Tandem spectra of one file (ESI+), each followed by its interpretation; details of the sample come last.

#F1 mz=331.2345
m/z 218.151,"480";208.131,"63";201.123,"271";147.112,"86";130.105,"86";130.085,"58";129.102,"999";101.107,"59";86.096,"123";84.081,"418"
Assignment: Tentatively Lys-Leu-Ala, CC(C)CC(NC(=O)C(N)CCCCN)C(=O)NC(C)C(=O)O or a related isomer (C15H30N4O4, [M+H]+). Retention 47 s.
Fragment ions: 84.081: C5H10N+; 86.096: C5H12N+; 101.107: C5H13N2+; 130.085: C6H12NO2+; 147.112: C6H15N2O2+; 201.123: C9H17N2O3+; 218.151: C9H20N3O3+

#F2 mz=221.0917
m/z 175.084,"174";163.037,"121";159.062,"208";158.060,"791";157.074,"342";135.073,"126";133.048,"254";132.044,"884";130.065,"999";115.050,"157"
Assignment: Tentatively Oxindolylalanine, NC(CC1C(=O)Nc2ccccc21)C(=O)O (C11H12N2O3, [M+H]+). A better scan would help confirm this. Retention 76 s.
Fragment ions: 115.050: C4H7N2O2+; 130.065: C9H8N+ (loss of C2H5NO3); 132.044: C8H6NO+ (loss of C3H7NO2); 158.060: C10H8NO+ (loss of CH5NO2)
Candidates for C11H12N2O3 [M+H]+, with the chance of each: Oxindolylalanine, NC(CC1C(=O)Nc2ccccc21)C(=O)O (0.51); 2-amino-3-(3-hydroxyindol-3-yl)propanoic acid, NC(CC1(O)C=Nc2ccccc21)C(=O)O (0.03); not listed (0.46)

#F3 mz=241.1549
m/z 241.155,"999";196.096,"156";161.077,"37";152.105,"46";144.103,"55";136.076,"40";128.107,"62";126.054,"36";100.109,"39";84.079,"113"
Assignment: Tentative composition C12H21N2O3+. Retention 55 s.

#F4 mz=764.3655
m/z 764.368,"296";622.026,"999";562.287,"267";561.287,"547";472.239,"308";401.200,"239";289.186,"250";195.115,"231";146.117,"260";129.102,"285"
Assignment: Ion formula C31H54N7O15+; adduct and structure open. A better scan would help confirm this. Retention 118 s.
Fragment ions: 146.117: C7H16NO2+; 289.186: C12H25N4O4+; 561.287: C23H41N6O10+; 562.287: C26H44NO12+; 764.368: precursor

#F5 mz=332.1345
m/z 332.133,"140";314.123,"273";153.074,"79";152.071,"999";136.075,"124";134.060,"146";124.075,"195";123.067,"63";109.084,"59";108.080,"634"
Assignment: Tentatively Pyridoxine + O-Hex, Cc1ncc(COC2OC(CO)C(O)C(O)C2O)c(CO)c1O or a related isomer (C14H21NO8, [M+H]+). Likely class: Pyridines and derivatives. Retention 28 s.
Fragment ions: 108.080: C7H10N+; 124.075: C7H10NO+; 134.060: C8H8NO+; 136.075: C8H10NO+; 152.071: C8H10NO2+; 314.123: C14H20NO7+ (loss of H2O); 332.133: precursor
Candidates for C14H21NO8 [M+H]+, with the chance of each: Pyridoxine + O-Hex, Cc1ncc(COC2OC(CO)C(O)C(O)C2O)c(CO)c1O (0.24); Cc1ncc(COCC2OC(O)C(O)C(O)C2O)c(CO)c1O (0.06); Cc1ncc(COC2(CO)OC(CO)C(O)C2O)c(CO)c1O (0.04); not listed (0.66)

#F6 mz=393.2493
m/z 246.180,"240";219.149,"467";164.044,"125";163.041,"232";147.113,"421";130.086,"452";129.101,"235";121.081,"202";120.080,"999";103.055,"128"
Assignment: Tentatively phenylalanylvalyllysine, CC(C)C(NC(=O)C(N)Cc1ccccc1)C(=O)NC(CCCCN)C(=O)O or a related isomer (C20H32N4O4, [M+H]+). Likely class: Polypeptides. Retention 90 s.
Fragment ions: 103.055: C8H7+; 130.086: C6H12NO2+; 147.113: C6H15N2O2+; 219.149: C13H19N2O+; 246.180: C11H24N3O3+
Candidates for C20H32N4O4 [M+H]+, with the chance of each: phenylalanylvalyllysine, CC(C)C(NC(=O)C(N)Cc1ccccc1)C(=O)NC(CCCCN)C(=O)O (0.62); not listed (0.38)

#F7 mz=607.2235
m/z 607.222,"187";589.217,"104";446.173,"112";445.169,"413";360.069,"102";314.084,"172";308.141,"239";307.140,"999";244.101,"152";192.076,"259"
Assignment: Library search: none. Ranked ion formulas (unconfirmed): C27H35N4O12+ (score 0.15, explains 92%). Neutral losses: C6H10O5 to 445.169. Retention 162 s.

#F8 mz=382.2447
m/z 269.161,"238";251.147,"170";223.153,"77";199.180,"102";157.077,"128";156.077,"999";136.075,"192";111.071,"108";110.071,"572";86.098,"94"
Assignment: Tentatively CCC(C)C(NC(=O)C(N)CC(C)C)C(=O)NC(Cc1cnc[nH]1)C(=O)O or a related isomer (C18H31N5O4, [M+H]+). Retention 131 s.
Fragment ions: 110.071: C5H8N3+; 136.075: C8H10NO+; 156.077: C6H10N3O2+; 157.077: C10H9N2+; 199.180: C11H23N2O+; 269.161: C12H21N4O3+

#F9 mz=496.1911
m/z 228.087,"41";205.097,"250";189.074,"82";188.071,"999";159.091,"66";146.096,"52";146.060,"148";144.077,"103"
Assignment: C22H30N3O10+; most likely C22H29N3O10 as [M+H]+. No structure assigned. Likely class: Carboxylic acids and derivatives. Retention 152 s.
Fragment ions: 144.077: C5H10N3O2+; 146.060: C9H8NO+; 146.096: C10H12N+; 159.091: C10H11N2+; 188.071: C11H10NO2+; 205.097: C11H13N2O2+; 228.087: C10H14NO5+

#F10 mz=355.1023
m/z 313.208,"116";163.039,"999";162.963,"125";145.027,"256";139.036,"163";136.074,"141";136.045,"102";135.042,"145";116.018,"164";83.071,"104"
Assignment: Ion formula C16H19O9+; adduct and structure open. Retention 81 s.

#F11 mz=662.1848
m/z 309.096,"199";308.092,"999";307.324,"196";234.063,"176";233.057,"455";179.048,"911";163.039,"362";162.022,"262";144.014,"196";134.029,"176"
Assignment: C26H36N3O15S+; most likely C26H35N3O15S as [M+H]+. No structure assigned. Likely class: Carboxylic acids and derivatives. A better scan would help confirm this. Retention 187 s.
Fragment ions: 144.014: CH6NO7+; 162.022: C5H8NO3S+; 163.039: C9H7O3+

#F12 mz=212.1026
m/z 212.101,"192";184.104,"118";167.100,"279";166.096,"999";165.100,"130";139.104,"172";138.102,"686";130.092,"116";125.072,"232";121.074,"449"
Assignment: C9H14N3O3+; most likely C9H13N3O3 as [M+H]+. No structure assigned. Likely class: Carboxylic acids and derivatives. Retention 43 s.
Fragment ions: 125.072: C6H9N2O+ (loss of C3H5NO2); 138.102: C7H12N3+ (loss of C2H2O3); 166.096: C8H12N3O+ (loss of CH2O2); 212.101: precursor

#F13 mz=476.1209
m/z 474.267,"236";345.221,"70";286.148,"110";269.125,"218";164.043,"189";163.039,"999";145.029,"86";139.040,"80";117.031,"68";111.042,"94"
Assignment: C19H26NO11S+; most likely C19H25NO11S as [M+H]+. No structure assigned. A better scan would help confirm this. Retention 79 s.
Fragment ions: 145.029: C9H5O2+; 163.039: C9H7O3+; 269.125: C13H19NO5+•

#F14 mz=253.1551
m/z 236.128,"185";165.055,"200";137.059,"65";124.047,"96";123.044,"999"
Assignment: [M+H]+ of C13H20N2O3, probably N-(4-aminobutyl)-3-(3,4-dihydroxyphenyl)propanimidic acid, NCCCCNC(=O)CCc1ccc(O)c(O)c1. Likely class: Phenols. Retention 75 s.
Fragment ions: 123.044: C7H7O2+ (*Cc1ccc(O)c(O)c1); 137.059: C8H9O2+ (*CCc1ccc(O)c(O)c1); 165.055: C9H9O3+ (*C(=O)CCc1ccc(O)c(O)c1); 236.128: C13H18NO3+ (loss of NH3)
Candidates for C13H20N2O3 [M+H]+, with the chance of each: N-(4-aminobutyl)-3-(3,4-dihydroxyphenyl)propanimidic acid, NCCCCNC(=O)CCc1ccc(O)c(O)c1 (0.73); not listed (0.27)

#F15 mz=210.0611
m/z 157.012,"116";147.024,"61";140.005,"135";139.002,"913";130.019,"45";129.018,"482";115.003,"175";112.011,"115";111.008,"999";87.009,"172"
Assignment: [M+NH4]+ of C6H8O7, probably Citric acid, O=C(O)CC(O)(CC(=O)O)C(=O)O. Likely class: Carboxylic acids and derivatives. Retention 25 s.
Fragment ions: 111.008: C5H3O3+ (loss of CH9NO4); 115.003: C4H3O4+ (loss of C2H9NO3); 129.018: C5H5O4+ (loss of CH7NO3)
Candidates for C6H8O7 [M+NH4]+, with the chance of each: Citric acid, O=C(O)CC(O)(CC(=O)O)C(=O)O (0.78); not listed (0.22)

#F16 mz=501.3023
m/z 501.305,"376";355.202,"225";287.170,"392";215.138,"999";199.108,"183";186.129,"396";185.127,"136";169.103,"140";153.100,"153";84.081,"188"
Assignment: C22H41N6O7+; most likely C22H40N6O7 as [M+H]+. No structure assigned. A better scan would help confirm this. Retention 96 s.
Fragment ions: 84.081: C5H10N+; 153.100: C6H11N5+•; 199.108: C9H15N2O3+; 215.138: C10H19N2O3+; 287.170: C12H23N4O4+; 501.305: precursor

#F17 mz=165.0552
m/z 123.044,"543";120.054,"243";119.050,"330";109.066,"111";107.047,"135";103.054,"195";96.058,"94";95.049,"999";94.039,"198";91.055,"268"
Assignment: Ion formula C9H9O3+; adduct and structure open. A better scan would help confirm this. Retention 31 s.
Fragment ions: 91.055: C7H7+ (loss of C2H2O3); 95.049: C6H7O+ (loss of C3H2O2); 103.054: C8H7+ (loss of CH2O3); 119.050: C8H7O+ (loss of CH2O2); 123.044: C7H7O2+ (loss of C2H2O)

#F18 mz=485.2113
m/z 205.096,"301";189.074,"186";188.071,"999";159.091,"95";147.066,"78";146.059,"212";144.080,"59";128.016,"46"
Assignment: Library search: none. Formula: undetermined. By mass alone: 159.091 C10H11N2+, 144.080 C10H10N+. Retention 149 s.

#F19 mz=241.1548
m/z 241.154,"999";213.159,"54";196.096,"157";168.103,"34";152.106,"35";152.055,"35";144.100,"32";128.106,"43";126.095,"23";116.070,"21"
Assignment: Tentative composition C12H21N2O3+. Retention 53 s.
Fragment ions: 116.070: C5H10NO2+; 152.106: C9H14NO+ (loss of C3H7NO2); 168.103: C9H14NO2+ (loss of C3H7NO); 196.096: C10H14NO3+ (loss of C2H7N); 213.159: C11H21N2O2+ (loss of CO); 241.154: precursor

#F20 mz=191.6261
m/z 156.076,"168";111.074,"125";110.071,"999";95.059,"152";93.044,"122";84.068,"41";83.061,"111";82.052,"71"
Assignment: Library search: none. Formula: undetermined. Retention 133 s.

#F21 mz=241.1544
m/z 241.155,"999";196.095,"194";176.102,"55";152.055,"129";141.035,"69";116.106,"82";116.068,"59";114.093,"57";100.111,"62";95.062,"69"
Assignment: Tentative composition C12H21N2O3+. A better scan would help confirm this. Retention 51 s.

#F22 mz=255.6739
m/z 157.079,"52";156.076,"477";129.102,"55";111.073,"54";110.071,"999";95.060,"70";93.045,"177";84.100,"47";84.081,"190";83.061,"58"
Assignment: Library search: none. Formula: undetermined. Retention 107 s.

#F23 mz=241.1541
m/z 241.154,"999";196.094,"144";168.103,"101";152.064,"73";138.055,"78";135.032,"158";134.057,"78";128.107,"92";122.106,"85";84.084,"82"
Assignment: Tentative composition C12H21N2O3+. A better scan would help confirm this. Retention 38 s.

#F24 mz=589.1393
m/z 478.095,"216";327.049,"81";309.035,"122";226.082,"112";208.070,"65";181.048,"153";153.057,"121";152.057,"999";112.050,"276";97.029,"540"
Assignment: Tentatively Nc1ccn(C2OC(COP(=O)(O)OC3C(CO)OC(n4cnc5c(=O)[nH]c(N)nc54)C3O)C(O)C2O)c(=O)n1 or a related isomer (C19H25N8O12P, [M+H]+). Retention 102 s.
Fragment ions: 97.029: C5H5O2+; 112.050: C4H6N3O+; 152.057: C5H6N5O+
Candidates for C19H25N8O12P [M+H]+, with the chance of each: Nc1ccn(C2OC(COP(=O)(O)OC3C(CO)OC(n4cnc5c(=O)[nH]c(N)nc54)C3O)C(O)C2O)c(=O)n1 (0.14); N=c1ccn(C2OC(CO)C(O)C2OP(=O)(O)OCC2OC(n3cnc4c(O)nc(=N)[nH]c43)C(O)C2O)c(O)n1 (0.12); Nc1ccn(C2OC(CO)C(OP(=O)(O)OCC3OC(n4cnc5c(=O)[nH]c(N)nc54)C(O)C3O)C2O)c(=O)n1 (0.06); not listed (0.68)

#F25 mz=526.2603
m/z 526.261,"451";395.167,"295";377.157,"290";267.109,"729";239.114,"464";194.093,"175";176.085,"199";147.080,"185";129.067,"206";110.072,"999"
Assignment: C22H36N7O8+; most likely C22H35N7O8 as [M+H]+. No structure assigned. Likely class: Polypeptides. Retention 130 s.
Fragment ions: 110.072: C5H8N3+; 147.080: C10H11O+; 194.093: C9H12N3O2+; 239.114: C10H15N4O3+; 267.109: C11H15N4O4+; 526.261: precursor
Candidates for C22H35N7O8 [M+H]+, with the chance of each: CC(C)CC(NC(=O)C(CCC(N)=O)NC(=O)C(CCC(=O)O)NC(=O)C(N)Cc1cnc[nH]1)C(=O)O (in silico) (0.09); CCC(C)C(NC(=O)C(CCC(N)=O)NC(=O)C(CCC(=O)O)NC(=O)C(N)Cc1cnc[nH]1)C(=O)O (in silico) (0.05); not listed (0.86)

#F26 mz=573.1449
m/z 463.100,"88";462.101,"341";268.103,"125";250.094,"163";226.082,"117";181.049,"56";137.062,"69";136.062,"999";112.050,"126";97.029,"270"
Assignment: Tentatively Nc1ccn(C2OC(CO)C(O)C2OP(=O)(O)OCC2OC(n3cnc4c(N)ncnc43)C(O)C2O)c(=O)n1 or a related isomer (C19H25N8O11P, [M+H]+). Likely class: Pyrimidine nucleotides. Retention 113 s.
Fragment ions: 97.029: C5H5O2+; 112.050: C4H6N3O+; 136.062: C5H6N5+; 181.049: C9H9O4+
Candidates for C19H25N8O11P [M+H]+, with the chance of each: Nc1ccn(C2OC(COP(=O)(O)OC3C(CO)OC(n4cnc5c(N)ncnc54)C3O)C(O)C2O)c(=O)n1 (0.17); Nc1ccn(C2OC(COP(=O)(O)OC3C(O)C(CO)OC3n3cnc4c(N)ncnc43)C(O)C2O)c(=O)n1 (0.15); Nc1ccn(C2OC(CO)C(O)C2OP(=O)(O)OCC2OC(n3cnc4c(N)ncnc43)C(O)C2O)c(=O)n1 (0.13); CpA, Nc1ccn(C2OC(CO)C(OP(=O)(O)OCC3OC(n4cnc5c(N)ncnc54)C(O)C3O)C2O)c(=O)n1 (0.05); not listed (0.50)

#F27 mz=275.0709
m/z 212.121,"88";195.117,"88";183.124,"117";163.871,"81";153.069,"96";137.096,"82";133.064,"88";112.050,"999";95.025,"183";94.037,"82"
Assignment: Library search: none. Formula: undetermined. By mass alone: 137.096 C9H13O+. Retention 69 s.

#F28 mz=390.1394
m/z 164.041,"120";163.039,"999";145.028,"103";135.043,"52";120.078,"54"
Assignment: C16H24NO10+; most likely C16H20O10 as [M+NH4]+. No structure assigned. Retention 93 s.
Fragment ions: 135.043: C8H7O2+; 145.028: C9H5O2+; 163.039: C9H7O3+

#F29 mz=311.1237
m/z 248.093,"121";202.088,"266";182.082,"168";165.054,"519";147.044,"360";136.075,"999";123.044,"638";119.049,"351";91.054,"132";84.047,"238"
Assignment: [M+H]+ of C14H18N2O6, probably Glutamyltyrosine, NC(CCC(=O)NC(Cc1ccc(O)cc1)C(=O)O)C(=O)O. Likely class: Carboxylic acids and derivatives. Retention 107 s.
Fragment ions: 91.054: C7H7+ benzyl/tropylium; 119.049: C8H7O+; 123.044: C7H7O2+; 136.075: C8H10NO+ tyrosine immonium; 147.044: C9H7O2+; 165.054: C9H9O3+ (*C(Cc1ccc(O)cc1)C(=O)O); 182.082: C9H12NO3+ (*NC(Cc1ccc(O)cc1)C(=O)O); 248.093: C13H14NO4+ (loss of CH5NO2)
Candidates for C14H18N2O6 [M+H]+, with the chance of each: Glutamyltyrosine, NC(CCC(=O)NC(Cc1ccc(O)cc1)C(=O)O)C(=O)O (0.76); not listed (0.24)

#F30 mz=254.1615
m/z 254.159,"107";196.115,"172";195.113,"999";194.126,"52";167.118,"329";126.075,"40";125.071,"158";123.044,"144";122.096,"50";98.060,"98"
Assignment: Tentatively Verpacamide A, NC(N)=NCCCC1NC(=O)C2CCCN2C1=O or a related isomer (C11H19N5O2, [M+H]+). Likely class: Carboxylic acids and derivatives. Retention 70 s.
Fragment ions: 98.060: C5H8NO+; 122.096: C8H12N+; 123.044: C7H7O2+; 125.071: C6H9N2O+; 167.118: C9H15N2O+ (loss of C2H5N3O); 195.113: C10H15N2O2+ (loss of CH5N3); 254.159: precursor
Candidates for C11H19N5O2 [M+H]+, with the chance of each: Verpacamide A, NC(N)=NCCCC1NC(=O)C2CCCN2C1=O (0.65); not listed (0.35)

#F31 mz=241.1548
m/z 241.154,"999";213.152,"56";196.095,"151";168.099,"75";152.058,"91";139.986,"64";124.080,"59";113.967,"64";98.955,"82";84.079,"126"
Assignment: Tentative composition C12H21N2O3+. A better scan would help confirm this. Retention 50 s.

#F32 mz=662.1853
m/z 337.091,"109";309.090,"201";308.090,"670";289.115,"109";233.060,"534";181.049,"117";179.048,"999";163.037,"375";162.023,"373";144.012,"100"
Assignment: C26H36N3O15S+; most likely C26H35N3O15S as [M+H]+. No structure assigned. Retention 94 s.
Fragment ions: 144.012: C5H6NO2S+; 162.023: C8H6N2S+•; 163.037: C7H5N3O2+•; 181.049: C9H9O4+; 289.115: C12H19NO7+•

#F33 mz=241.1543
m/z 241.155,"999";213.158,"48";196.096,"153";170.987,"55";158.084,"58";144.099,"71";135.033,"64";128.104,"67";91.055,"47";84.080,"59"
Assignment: Tentative composition C12H21N2O3+. Retention 44 s.

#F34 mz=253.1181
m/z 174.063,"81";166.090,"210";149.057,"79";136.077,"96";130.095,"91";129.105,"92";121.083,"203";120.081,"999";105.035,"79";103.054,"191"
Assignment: C12H17N2O4+; most likely C12H16N2O4 as [M+H]+. No structure assigned. Likely class: Carboxylic acids and derivatives. Retention 119 s.
Fragment ions: 103.054: C8H7+

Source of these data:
Sample origin: Solanum tuberosum
MS platform: maXis Impact
Run details: treatment: Steamed; method: C18 reversed-phase, positive polarity, maXis Impact; flesh color: Red; material: potato tuber; strain: Mountain Rose
Title: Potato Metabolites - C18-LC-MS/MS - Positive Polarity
Tags: Potato metabolites
